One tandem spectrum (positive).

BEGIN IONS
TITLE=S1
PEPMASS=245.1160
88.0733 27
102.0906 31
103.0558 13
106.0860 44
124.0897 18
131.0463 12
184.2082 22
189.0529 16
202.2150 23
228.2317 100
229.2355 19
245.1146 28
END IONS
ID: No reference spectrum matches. No formula scored well. Losses from the precursor: C4H8 to 189.0529. Small ions: 106.0860 C4H12NO2+. Observed at 4.5 min.

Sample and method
Source: Mus musculus
Acquired on: maXis
Sex: female
Method: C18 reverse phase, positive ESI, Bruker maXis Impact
Time: day 0
Health: healthy
Treatment: Salmonella infection
Extract: 50% methanol
Material: feces
Dataset: SEED - Mouse Fecal Samples
Keywords: mouse, fecal, CMI, SEED
Repository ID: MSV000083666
